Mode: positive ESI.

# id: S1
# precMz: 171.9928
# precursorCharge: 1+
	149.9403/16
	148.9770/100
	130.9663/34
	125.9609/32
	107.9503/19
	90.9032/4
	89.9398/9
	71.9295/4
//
Likely inorganic or metal-containing ion. Observed at 38 s.

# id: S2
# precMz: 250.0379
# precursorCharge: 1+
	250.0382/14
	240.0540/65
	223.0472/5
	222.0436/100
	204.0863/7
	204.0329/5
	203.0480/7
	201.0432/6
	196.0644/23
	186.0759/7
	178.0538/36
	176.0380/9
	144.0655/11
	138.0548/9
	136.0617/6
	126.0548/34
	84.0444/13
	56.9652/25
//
Ion formula probably C8H12NO6S+. This spectrum alone may not be enough to confirm it. Observed at 36 s.
Fragment ions: 84.0444: C4H6NO+; 126.0548: C6H8NO2+; 138.0548: C7H8NO2+; 144.0655: C6H10NO3+; 176.0380: C6H10NO3S+ (C2H2O3 lost); 178.0538: C6H12NO3S+ (C2O3 lost); 186.0759: C8H12NO4+ (O2S lost); 204.0329: C7H10NO4S+ (CH2O2 lost); 222.0436: C7H12NO5S+ (CO lost); 250.0382: C8H12NO6S+ precursor
Chance of each structure for C8H11NO6S [M+H]+: 2-(2-carboxyethyl)-1,3-thiazolidine-2,4-dicarboxylic acid, O=C(O)CCC1(C(=O)O)NC(C(=O)O)CS1 (20%); O=C(O)CCC(=NC(CS)C(=O)O)C(=O)O (in silico) (4%); not listed (76%)

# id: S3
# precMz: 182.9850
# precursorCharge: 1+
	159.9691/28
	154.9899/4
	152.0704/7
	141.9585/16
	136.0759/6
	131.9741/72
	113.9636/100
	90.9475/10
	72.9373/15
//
Likely inorganic or metal-containing ion. Observed at 41 s.

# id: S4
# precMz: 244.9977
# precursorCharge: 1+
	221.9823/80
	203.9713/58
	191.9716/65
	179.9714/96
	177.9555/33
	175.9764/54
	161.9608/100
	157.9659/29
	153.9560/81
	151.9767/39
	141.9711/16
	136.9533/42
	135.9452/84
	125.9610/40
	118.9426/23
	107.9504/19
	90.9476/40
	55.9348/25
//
Likely inorganic or metal-containing ion. Observed at 32 s.

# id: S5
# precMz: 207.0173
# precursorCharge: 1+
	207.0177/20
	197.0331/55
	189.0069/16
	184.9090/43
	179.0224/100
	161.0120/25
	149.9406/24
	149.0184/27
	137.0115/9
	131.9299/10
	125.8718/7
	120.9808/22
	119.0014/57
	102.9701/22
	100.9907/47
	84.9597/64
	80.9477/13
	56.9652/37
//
Probably not a sample metabolite as such: calcium adduct ion, CaC5H11O6+. A better scan would help confirm this. Observed at 30 s.

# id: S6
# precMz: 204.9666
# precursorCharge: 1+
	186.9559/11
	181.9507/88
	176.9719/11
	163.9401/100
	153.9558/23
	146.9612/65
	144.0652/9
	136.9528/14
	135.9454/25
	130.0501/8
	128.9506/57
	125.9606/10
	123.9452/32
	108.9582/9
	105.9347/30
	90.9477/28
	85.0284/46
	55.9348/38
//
Likely inorganic or metal-containing ion. Observed at 40 s.

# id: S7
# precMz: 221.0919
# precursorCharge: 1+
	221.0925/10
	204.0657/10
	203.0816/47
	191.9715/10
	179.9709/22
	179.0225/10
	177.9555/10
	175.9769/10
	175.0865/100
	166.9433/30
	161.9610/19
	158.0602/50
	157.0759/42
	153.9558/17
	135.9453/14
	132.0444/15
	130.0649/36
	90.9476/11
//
Likely formula C11H12N2O3 ([M+H]+, ion C11H13N2O3+). Observed at 31 s.
Fragment ions: 130.0649: C9H8N+ (C2H5NO3 lost); 132.0444: C8H6NO+ (C3H7NO2 lost); 157.0759: C10H9N2+ (CH2O2 + H2O lost); 158.0602: C10H8NO+ (CH5NO2 lost); 175.0865: C10H11N2O+ (CH2O2 lost); 203.0816: C11H11N2O2+ (H2O lost); 204.0657: C11H10NO3+ (NH3 lost); 221.0925: C11H13N2O3+ precursor
Chance of each structure for C11H12N2O3 [M+H]+: Oxindolylalanine, NC(CC1C(=O)Nc2ccccc21)C(=O)O (7%); 2-hydroxy-tryptophan, NC(Cc1c(O)[nH]c2ccccc12)C(=O)O (6%); 2-amino-3-(5-oxo-2,3-dihydroindol-3-yl)propanoic acid, NC(CC1CN=C2C=CC(=O)C=C21)C(=O)O (4%); not listed (83%)

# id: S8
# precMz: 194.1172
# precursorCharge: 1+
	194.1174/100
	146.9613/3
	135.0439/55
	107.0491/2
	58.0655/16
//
Tentatively (4-carboxyphenyl)methyl-trimethylazanium, C[N+](C)(C)Cc1ccc(C(=O)O)cc1 or a related isomer (C11H16NO2, [M]+). Observed at 38 s.
Fragment ions: 58.0655: C3H8N+; 107.0491: C7H7O+ (C4H9NO lost); 135.0439: C8H7O2+ (C3H9N lost); 194.1174: C11H16NO2+ precursor
Chance of each structure for C11H16NO2 [M]+: (4-carboxyphenyl)methyl-trimethylazanium, C[N+](C)(C)Cc1ccc(C(=O)O)cc1 (34%); (3-carboxyphenyl)methyl-trimethylazanium, C[N+](C)(C)Cc1cccc(C(=O)O)c1 (6%); not listed (60%)

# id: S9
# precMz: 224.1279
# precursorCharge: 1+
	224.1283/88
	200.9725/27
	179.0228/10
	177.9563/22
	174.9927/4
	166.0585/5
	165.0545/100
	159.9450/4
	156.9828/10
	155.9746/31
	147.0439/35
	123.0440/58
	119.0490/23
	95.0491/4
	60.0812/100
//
[M]+ of C12H18NO3, probably tyrosine betaine, C[N+](C)(C)C(Cc1ccc(O)cc1)C(=O)O. Likely class: Carboxylic acids and derivatives. Observed at 32 s.
Fragment ions: 60.0812: C3H10N+ protonated trimethylamine; 95.0491: C6H7O+ (*c1ccc(O)cc1); 119.0490: C8H7O+; 123.0440: C7H7O2+; 147.0439: C9H7O2+ (C3H11NO lost); 165.0545: C9H9O3+ (*C(Cc1ccc(O)cc1)C(=O)O); 224.1283: C12H18NO3+ precursor
Chance of each structure for C12H18NO3 [M]+: tyrosine betaine, C[N+](C)(C)C(Cc1ccc(O)cc1)C(=O)O (72%); not listed (28%)

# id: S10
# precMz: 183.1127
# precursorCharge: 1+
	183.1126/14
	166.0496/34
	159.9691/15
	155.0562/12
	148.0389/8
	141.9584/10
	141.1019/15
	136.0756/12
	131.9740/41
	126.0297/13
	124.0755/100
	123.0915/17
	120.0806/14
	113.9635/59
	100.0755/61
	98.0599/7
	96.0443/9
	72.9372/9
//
Ion formula probably C9H15N2O2+. This ion alone may not settle the call. Observed at 35 s.
Fragment ions: 96.0443: C5H6NO+ (C4H9NO lost); 98.0599: C5H8NO+ (C4H7NO lost); 100.0755: C5H10NO+ (C4H5NO lost); 120.0806: C8H10N+ (CH5NO2 lost); 123.0915: C7H11N2+ (C2H4O2 lost); 124.0755: C7H10NO+ (C2H5NO lost); 136.0756: C8H10NO+ (CH5NO lost); 141.1019: C7H13N2O+ (C2H2O lost); 183.1126: C9H15N2O2+ precursor

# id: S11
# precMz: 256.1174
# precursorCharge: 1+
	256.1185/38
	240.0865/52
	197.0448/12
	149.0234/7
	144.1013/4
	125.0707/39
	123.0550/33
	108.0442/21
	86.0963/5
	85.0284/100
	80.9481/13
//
Precursor loses C3H9N to 197.0448. Small ions: 125.0707 C6H9N2O+, 123.0550 C6H7N2O+, 108.0442 C6H6NO+, 85.0284 C4H5O2+. Observed at 30 s.

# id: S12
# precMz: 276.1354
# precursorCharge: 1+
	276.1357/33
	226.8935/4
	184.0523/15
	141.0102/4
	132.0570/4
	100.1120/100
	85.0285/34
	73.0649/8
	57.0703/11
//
Ranked ion formulas (unconfirmed): C12H23NO4P+ (73% of fragment height). Top candidate: [M+H]+ of C12H22NO4P. Under C12H23NO4P+: peaks explained: 100.1120 C6H14N+, 73.0649 C4H9O+, 57.0703 C4H9+. Observed at 39 s.

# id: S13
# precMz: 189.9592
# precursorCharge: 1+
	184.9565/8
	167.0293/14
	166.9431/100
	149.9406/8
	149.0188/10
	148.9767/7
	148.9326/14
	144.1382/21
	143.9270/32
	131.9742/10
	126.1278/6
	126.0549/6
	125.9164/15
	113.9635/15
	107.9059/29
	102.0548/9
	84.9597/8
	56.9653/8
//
Likely inorganic or metal-containing ion. Observed at 34 s.

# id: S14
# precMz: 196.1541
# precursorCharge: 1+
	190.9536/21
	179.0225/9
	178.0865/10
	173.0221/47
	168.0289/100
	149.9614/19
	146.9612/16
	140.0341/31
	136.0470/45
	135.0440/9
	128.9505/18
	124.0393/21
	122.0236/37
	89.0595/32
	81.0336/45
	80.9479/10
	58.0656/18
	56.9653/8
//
Ion formula probably C8H22NO4+. A better scan would help confirm this. Much of the strong signal is not assigned to this ion. Observed at 33 s.

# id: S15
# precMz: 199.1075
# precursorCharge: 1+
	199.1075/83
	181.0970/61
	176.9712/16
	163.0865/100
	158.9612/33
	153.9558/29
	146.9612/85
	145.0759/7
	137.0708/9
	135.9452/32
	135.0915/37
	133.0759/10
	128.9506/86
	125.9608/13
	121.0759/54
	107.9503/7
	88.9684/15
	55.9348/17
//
Likely formula C9H14N2O3 ([M+H]+, ion C9H15N2O3+). Observed at 39 s.

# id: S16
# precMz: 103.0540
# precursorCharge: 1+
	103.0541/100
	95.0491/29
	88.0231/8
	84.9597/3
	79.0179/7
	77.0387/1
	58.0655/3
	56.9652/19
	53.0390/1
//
Ion formula probably C8H7+. Possibly formed in the source. Observed at 37 s.

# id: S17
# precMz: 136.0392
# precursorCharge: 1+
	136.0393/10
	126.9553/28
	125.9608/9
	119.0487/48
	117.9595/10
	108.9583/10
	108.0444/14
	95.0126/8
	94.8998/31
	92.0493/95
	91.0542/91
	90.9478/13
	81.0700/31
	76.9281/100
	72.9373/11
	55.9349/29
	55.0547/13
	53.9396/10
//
Ion formula probably C7H6NO2+. Observed at 32 s.

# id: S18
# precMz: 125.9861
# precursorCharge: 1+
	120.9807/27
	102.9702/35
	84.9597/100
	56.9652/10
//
Probably not a sample metabolite as such: calcium adduct ion, CaC3H4NO2+. Observed at 33 s.

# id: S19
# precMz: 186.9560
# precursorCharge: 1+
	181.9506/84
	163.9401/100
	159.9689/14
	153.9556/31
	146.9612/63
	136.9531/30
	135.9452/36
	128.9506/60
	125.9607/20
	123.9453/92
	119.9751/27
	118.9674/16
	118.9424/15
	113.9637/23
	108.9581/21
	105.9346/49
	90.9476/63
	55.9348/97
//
Likely inorganic or metal-containing ion. Observed at 35 s.

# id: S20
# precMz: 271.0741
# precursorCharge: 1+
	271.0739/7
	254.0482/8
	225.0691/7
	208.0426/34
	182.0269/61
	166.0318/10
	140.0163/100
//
[M+H]+ of C11H14N2O4S, probably 3-(Cystein-S-yl)paracetamol, CC(=O)Nc1ccc(O)c(SCC(N)C(=O)O)c1. Likely class: Carboxylic acids and derivatives. Observed at 41 s.
Fragment ions: 140.0163: C6H6NOS+; 166.0318: C8H8NOS+; 182.0269: C8H8NO2S+ (*Sc1cc(NC(C)=O)ccc1O); 208.0426: C10H10NO2S+ (CH5NO2 lost); 225.0691: C10H13N2O2S+ (CH2O2 lost); 254.0482: C11H12NO4S+ (NH3 lost); 271.0739: C11H15N2O4S+ precursor
Chance of each structure for C11H14N2O4S [M+H]+: 3-(Cystein-S-yl)paracetamol, CC(=O)Nc1ccc(O)c(SCC(N)C(=O)O)c1 (76%); not listed (24%)

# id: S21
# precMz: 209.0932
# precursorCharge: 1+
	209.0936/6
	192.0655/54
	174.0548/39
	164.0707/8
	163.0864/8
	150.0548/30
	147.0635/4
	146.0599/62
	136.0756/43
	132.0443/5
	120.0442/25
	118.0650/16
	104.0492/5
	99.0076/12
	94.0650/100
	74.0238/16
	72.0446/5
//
Small ions: 136.0756 C8H10NO+, 118.0650 C8H8N+, 99.0076 C4H3O3+, 94.0650 C6H8N+, 74.0238 C2H4NO2+. Observed at 34 s.

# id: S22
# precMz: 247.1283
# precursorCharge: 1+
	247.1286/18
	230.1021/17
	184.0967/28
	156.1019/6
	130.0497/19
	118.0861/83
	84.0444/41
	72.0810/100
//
[M+H]+ of C10H18N2O5, probably gamma-glutamylvaline, CC(C)C(NC(=O)CCC(N)C(=O)O)C(=O)O. Likely class: Carboxylic acids and derivatives. Observed at 35 s.
Fragment ions: 72.0810: C4H10N+ valine immonium; 84.0444: C4H6NO+; 118.0861: C5H12NO2+ (*NC(C(=O)O)C(C)C); 130.0497: C5H8NO3+ (*C(=O)CCC(N)C(=O)O); 156.1019: C8H14NO2+ (C2H5NO3 lost); 184.0967: C9H14NO3+ (CH5NO2 lost); 230.1021: C10H16NO5+ (NH3 lost); 247.1286: C10H19N2O5+ precursor
Chance of each structure for C10H18N2O5 [M+H]+: gamma-glutamylvaline, CC(C)C(NC(=O)CCC(N)C(=O)O)C(=O)O (71%); 2-amino-5-[[(1S)-1-carboxybutyl]amino]-5-oxopentanoic acid, CCCC(NC(=O)CCC(N)C(=O)O)C(=O)O (4%); not listed (25%)

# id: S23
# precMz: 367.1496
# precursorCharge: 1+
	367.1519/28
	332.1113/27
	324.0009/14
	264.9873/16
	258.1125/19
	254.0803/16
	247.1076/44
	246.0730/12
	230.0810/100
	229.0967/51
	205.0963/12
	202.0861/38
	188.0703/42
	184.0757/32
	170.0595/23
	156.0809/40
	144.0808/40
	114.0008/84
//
Precursor loses C6H10O5 to 205.0963. Small ions: 156.0809 C11H10N+, 144.0808 C10H10N+. Observed at 34 s.

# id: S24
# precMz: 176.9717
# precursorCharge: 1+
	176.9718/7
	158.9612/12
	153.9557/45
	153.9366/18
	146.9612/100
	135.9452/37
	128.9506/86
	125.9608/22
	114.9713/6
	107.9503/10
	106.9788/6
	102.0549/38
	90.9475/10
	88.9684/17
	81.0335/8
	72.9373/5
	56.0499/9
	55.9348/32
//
Likely inorganic or metal-containing ion. Observed at 34 s.

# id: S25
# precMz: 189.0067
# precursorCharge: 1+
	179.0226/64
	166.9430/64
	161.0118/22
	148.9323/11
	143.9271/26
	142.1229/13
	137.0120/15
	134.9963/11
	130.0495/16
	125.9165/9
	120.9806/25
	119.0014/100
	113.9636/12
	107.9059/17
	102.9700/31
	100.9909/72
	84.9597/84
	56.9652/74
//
Probably not a sample metabolite as such: calcium adduct ion, CaC5H9O5+. Observed at 30 s.

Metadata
Species: Homo sapiens
Instrument: Q Exactive
Sample: material: serum (NIST SRM 1950); dose: dilution factor 1; extract: 80% ethanol; method: Luna 1.6 um C18 PS
Dataset: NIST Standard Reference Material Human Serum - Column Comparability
Tags: GNPS, NIST, Serum, Chromatography
Accession: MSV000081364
